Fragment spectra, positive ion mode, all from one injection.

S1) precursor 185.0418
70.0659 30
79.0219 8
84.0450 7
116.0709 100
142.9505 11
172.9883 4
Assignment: No formula scored well. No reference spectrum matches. It comes off at 1.4 min.

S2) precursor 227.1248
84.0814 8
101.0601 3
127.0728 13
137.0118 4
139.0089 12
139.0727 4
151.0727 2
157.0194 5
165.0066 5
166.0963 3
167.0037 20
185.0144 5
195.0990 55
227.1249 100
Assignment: Neutral losses: CH4O to 195.0990. By mass alone: 101.0601 C5H9O2+. No formula scored well. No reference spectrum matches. It comes off at 1.6 min.

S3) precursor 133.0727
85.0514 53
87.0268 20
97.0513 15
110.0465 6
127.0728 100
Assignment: Neutral losses: 2 H2O to 97.0513. No formula scored well. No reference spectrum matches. It comes off at 1.6 min.

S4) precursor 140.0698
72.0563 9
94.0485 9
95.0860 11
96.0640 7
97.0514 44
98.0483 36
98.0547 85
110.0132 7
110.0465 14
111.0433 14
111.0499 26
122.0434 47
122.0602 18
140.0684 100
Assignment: Neutral losses: H2O to 122.0602. By mass alone: 122.0602 C7H8NO+, 97.0514 C3H5N4+. No formula scored well. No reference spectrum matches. It comes off at 1.6 min.

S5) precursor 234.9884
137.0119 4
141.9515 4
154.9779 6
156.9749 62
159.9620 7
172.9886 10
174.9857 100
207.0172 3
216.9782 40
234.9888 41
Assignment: Neutral losses: H2O to 216.9782. Ranked ion formulas (unconfirmed): C5H8NaO7S+, score 0.16. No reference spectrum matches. It comes off at 1.5 min.

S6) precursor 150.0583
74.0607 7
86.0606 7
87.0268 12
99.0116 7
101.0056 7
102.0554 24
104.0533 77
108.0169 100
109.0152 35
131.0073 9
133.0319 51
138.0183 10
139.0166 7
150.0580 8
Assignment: Composition C5H12NO2S+; not identified further. Likely class: Carboxylic acids and derivatives. It comes off at 1.6 min.
Fragment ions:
- m/z 74.0607 C3H8NO+
- m/z 86.0606 C4H8NO+
- m/z 87.0268 C4H7S+
- m/z 101.0056 C4H5OS+
- m/z 102.0554 C4H8NO2+
- m/z 104.0533 C4H10NS+
- m/z 133.0319 C5H9O2S+
- m/z 150.0580 C5H12NO2S+ precursor

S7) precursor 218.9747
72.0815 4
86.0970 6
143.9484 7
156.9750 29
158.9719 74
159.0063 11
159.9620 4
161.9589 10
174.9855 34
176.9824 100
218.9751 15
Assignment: Reads as inorganic or metal-containing ion. It comes off at 1.5 min.

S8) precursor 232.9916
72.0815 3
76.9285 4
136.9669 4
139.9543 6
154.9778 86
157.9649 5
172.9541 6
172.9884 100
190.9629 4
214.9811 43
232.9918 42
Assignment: Reads as inorganic or metal-containing ion. It comes off at 1.4 min.

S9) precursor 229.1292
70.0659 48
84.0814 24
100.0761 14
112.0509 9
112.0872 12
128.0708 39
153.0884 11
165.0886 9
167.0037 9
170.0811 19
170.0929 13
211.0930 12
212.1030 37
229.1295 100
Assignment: C9H17N4O3+; most likely C9H16N4O3 as [M+H]+. No structure assigned. Likely class: Carboxylic acids and derivatives. It comes off at 1.3 min.
Fragment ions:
- m/z 70.0659 C4H8N+
- m/z 84.0814 C5H10N+
- m/z 100.0761 C5H10NO+
- m/z 112.0509 C4H6N3O+
- m/z 112.0872 C5H10N3+
- m/z 128.0708 C6H10NO2+
- m/z 170.0811 C8H12NO3+
- m/z 170.0929 C7H12N3O2+
- m/z 212.1030 C9H14N3O3+
- m/z 229.1295 C9H17N4O3+ precursor

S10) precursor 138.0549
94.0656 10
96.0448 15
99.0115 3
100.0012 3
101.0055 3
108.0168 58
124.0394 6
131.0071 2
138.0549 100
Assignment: Composition C7H8NO2+; not identified further. It comes off at 1.3 min.

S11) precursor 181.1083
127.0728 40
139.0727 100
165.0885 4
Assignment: Ion formula probably C8H13N4O+. Another ion of the same compound would help confirm this. It comes off at 1.4 min.

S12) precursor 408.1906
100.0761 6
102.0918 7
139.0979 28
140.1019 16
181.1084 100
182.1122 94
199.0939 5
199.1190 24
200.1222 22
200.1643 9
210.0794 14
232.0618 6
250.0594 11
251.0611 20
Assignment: By mass alone: 139.0979 C6H11N4+, 102.0918 C5H12NO+, 100.0761 C5H10NO+. No formula scored well. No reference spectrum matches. It comes off at 1.3 min.

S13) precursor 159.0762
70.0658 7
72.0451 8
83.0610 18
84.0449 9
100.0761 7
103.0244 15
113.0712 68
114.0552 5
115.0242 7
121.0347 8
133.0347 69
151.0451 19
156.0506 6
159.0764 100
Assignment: C6H11N2O3+; most likely C6H10N2O3 as [M+H]+. No structure assigned. Likely class: Carboxylic acids and derivatives. It comes off at 1.2 min.
Fragment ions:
- m/z 70.0658 C4H8N+
- m/z 72.0451 C3H6NO+
- m/z 83.0610 C4H7N2+
- m/z 84.0449 C4H6NO+
- m/z 100.0761 C5H10NO+
- m/z 113.0712 C5H9N2O+
- m/z 114.0552 C5H8NO2+
- m/z 159.0764 C6H11N2O3+ precursor

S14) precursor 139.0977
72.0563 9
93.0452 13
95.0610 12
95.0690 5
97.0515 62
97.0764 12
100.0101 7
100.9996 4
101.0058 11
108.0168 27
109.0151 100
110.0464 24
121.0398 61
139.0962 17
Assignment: C6H11N4+; most likely C6H10N4 as [M+H]+. No structure assigned. It comes off at 1.5 min.

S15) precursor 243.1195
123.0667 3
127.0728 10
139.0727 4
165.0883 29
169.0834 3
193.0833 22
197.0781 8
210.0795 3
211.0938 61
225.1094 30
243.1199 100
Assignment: Neutral losses: H2O to 225.1094, CH4O to 211.0938, C2H6O to 197.0781. No formula scored well. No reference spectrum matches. It comes off at 1.2 min.

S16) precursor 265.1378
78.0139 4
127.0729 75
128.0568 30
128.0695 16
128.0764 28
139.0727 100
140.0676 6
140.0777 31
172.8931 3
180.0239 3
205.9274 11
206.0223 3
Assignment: [M+H]+ of C7H12N12; best candidate, uncertain: Nc1nc(N)nc(NCNc2nc(N)nc(N)n2)n1. It comes off at 1.6 min.
Structure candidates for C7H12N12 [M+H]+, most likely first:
- Nc1nc(N)nc(NCNc2nc(N)nc(N)n2)n1 (64%)
- something else (36%)

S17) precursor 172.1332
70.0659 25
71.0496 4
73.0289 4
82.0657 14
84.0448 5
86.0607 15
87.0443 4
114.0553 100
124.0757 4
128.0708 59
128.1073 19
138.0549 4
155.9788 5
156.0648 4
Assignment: C9H18NO2+; most likely C9H17NO2 as [M+H]+. No structure assigned. It comes off at 1.4 min.
Fragment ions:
- m/z 70.0659 C4H8N+
- m/z 71.0496 C4H7O+
- m/z 73.0289 C3H5O2+
- m/z 82.0657 C5H8N+
- m/z 84.0448 C4H6NO+
- m/z 86.0607 C4H8NO+
- m/z 87.0443 C4H7O2+
- m/z 114.0553 C5H8NO2+
- m/z 124.0757 C7H10NO+
- m/z 128.0708 C6H10NO2+
- m/z 128.1073 C7H14NO+

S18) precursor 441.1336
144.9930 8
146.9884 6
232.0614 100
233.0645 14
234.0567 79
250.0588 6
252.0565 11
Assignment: Ion formula probably C14H30N2NaO8S2+. Likely class: Oxazinanes. It comes off at 1.3 min.
Fragment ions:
- m/z 144.9930 C3H6NaO3S+

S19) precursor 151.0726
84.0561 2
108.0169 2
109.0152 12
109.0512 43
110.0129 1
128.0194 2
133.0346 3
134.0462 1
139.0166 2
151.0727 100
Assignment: C5H7N6+; most likely C5H6N6 as [M+H]+. No structure assigned. It comes off at 1.5 min.
Fragment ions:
- m/z 84.0561 C3H6N3+
- m/z 109.0512 C4H5N4+
- m/z 151.0727 C5H7N6+ precursor
Structure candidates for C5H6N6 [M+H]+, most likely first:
- imidazo[1,2-a][1,3,5]triazine-2,4-diamine, Nc1nc(N)n2ccnc2n1 (18%)
- something else (82%)

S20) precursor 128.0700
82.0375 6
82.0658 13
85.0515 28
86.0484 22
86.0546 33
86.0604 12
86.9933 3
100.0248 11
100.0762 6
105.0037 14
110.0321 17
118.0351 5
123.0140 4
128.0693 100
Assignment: Neutral losses: CO to 100.0762, C2H2O to 86.0604, CH2O2 to 82.0658. By mass alone: 100.0762 C5H10NO+, 86.0604 C4H8NO+, 82.0658 C5H8N+. No formula scored well. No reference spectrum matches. It comes off at 1.6 min.

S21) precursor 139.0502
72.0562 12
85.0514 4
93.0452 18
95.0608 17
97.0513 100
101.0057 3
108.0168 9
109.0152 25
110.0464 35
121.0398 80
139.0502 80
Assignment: Composition C6H7N2O2+; not identified further. It comes off at 1.6 min.

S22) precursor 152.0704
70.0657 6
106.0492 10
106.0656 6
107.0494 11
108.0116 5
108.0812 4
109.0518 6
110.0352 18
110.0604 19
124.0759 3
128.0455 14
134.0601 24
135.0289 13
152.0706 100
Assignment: C8H10NO2+; most likely C8H9NO2 as [M+H]+. No structure assigned. It comes off at 1.6 min.
Fragment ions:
- m/z 70.0657 C4H8N+
- m/z 106.0656 C7H8N+
- m/z 107.0494 C7H7O+
- m/z 108.0812 C7H10N+
- m/z 109.0518 C6H7NO+•
- m/z 110.0604 C6H8NO+
- m/z 124.0759 C7H10NO+
- m/z 134.0601 C8H8NO+
- m/z 152.0706 C8H10NO2+ precursor

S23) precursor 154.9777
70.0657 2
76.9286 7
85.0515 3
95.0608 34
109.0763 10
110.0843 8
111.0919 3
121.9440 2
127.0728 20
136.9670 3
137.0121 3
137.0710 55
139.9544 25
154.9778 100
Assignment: No formula scored well. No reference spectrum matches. It comes off at 1.5 min.

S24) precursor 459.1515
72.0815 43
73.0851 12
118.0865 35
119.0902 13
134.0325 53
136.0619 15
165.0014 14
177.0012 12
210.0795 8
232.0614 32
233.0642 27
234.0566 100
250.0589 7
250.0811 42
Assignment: By mass alone: 136.0619 C5H6N5+, 118.0865 C5H12NO2+, 72.0815 C4H10N+. No formula scored well. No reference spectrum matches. It comes off at 1.4 min.

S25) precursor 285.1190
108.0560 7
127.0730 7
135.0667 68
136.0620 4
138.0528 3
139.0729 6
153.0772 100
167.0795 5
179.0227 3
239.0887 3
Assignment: C11H17N4O5+; most likely C11H16N4O5 as [M+H]+. No structure assigned. Likely class: Organooxygen compounds. It comes off at 1.6 min.
Fragment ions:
- m/z 108.0560 C5H6N3+
- m/z 135.0667 C6H7N4+
- m/z 153.0772 C6H9N4O+
Structure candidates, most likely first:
- coformycin, OCC1OC(n2cnc3c2NC=NCC3O)C(O)C1O as [M+H]+ (36%)
- OCC1OC(n2cnc3c2NC=NC(O)C3)C(O)C1O as [M+H]+ (4%)
- coformycin, OCC1OC([n+]2c[nH]c3c2NC=NCC3O)C(O)C1O as [M]+ (3%)
- something else (57%)

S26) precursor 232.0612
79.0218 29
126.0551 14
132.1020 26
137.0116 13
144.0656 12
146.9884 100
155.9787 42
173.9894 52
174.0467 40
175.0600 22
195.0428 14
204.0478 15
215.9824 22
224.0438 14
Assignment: Composition C7H15NNaO4S+; not identified further. This scan alone may not settle the call. Much of the strong signal is not assigned to this ion. It comes off at 1.3 min.

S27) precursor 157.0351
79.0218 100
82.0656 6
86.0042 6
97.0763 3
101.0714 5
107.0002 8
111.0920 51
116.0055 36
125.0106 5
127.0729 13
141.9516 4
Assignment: Composition C4H13O2S2+; not identified further. This scan alone may not settle the call. It comes off at 1.3 min.
Fragment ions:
- m/z 79.0218 C2H7OS+

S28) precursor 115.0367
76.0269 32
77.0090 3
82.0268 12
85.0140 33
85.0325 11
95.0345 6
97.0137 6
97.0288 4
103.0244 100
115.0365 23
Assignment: Likely magnesium adduct ion: MgC5H8Na+. It comes off at 1.2 min.

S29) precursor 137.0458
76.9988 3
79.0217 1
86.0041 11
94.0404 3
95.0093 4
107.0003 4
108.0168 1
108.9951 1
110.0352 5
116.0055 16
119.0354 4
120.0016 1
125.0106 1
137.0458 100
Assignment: C5H5N4O+; most likely C5H4N4O as [M+H]+. No structure assigned. It comes off at 1.5 min.

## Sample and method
Study organism: Streptomyces
Instrument: Q Exactive
Extract: methanol
Dataset: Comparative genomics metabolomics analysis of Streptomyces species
